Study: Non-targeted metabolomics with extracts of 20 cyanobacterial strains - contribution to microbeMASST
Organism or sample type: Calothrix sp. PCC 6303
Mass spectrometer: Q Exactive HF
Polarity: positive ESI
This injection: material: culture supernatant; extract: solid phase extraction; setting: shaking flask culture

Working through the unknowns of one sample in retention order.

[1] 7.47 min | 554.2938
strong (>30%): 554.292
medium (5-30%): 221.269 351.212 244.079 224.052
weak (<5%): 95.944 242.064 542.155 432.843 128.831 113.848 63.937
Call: Best ion formula, uncertain: C26H45NNaO10+. Another ion of the same compound would help confirm this.

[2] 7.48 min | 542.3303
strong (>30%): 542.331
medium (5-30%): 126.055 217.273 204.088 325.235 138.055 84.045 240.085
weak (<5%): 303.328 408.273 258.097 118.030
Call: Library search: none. Formula: undetermined. By mass alone: 138.055 C7H8NO2+, 126.055 C6H8NO2+.

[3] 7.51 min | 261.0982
strong (>30%): 174.103 [C10H12N3+] 200.082 [C11H10N3O+]
medium (5-30%): 217.108 [C11H13N4O+]
weak (<5%): 172.087
Call: Ion C12H13N4O3+, likely [M+H]+ of C12H12N4O3; structure open.

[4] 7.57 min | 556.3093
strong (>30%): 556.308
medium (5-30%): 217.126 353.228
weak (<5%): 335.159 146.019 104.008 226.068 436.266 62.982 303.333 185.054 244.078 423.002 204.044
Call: The ion is C26H47NNaO10+. Another ion of the same compound would help confirm this.

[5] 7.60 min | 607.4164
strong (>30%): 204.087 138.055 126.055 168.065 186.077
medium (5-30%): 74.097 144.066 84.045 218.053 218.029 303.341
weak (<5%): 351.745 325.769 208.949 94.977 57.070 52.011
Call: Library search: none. Formula: undetermined. By mass alone: 168.065 C8H10NO3+, 144.066 C6H10NO3+, 138.055 C7H8NO2+, 126.055 C6H8NO2+, 84.045 C4H6NO+. Commonly read as 84.045 (glutamate or glutamine fragment), though other structures fit.

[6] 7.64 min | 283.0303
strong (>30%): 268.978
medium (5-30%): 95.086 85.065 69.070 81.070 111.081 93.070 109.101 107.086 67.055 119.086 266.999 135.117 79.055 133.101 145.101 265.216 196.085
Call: Reads as inorganic or metal-containing ion. This scan alone may not settle the call.

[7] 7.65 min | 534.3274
strong (>30%): 138.055 [C7H8NO2+] 126.055 [C6H8NO2+] 204.087 [C8H14NO5+] 244.079 84.045 [C4H6NO+] 168.065 [C8H10NO3+]
medium (5-30%): 186.075 144.065 [C6H10NO3+] 226.069 98.061 [C5H8NO+] 224.051 303.345 516.256
weak (<5%): 252.211
Call: Ion C26H48NO10+, likely [M+H]+ of C26H47NO10; structure open.

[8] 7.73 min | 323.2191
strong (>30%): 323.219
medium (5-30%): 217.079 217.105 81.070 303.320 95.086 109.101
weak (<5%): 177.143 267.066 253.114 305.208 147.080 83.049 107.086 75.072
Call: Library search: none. Formula: undetermined. Precursor loses H2O to 305.208. By mass alone: 109.101 C8H13+, 107.086 C8H11+, 95.086 C7H11+, 83.049 C5H7O+, 81.070 C6H9+.
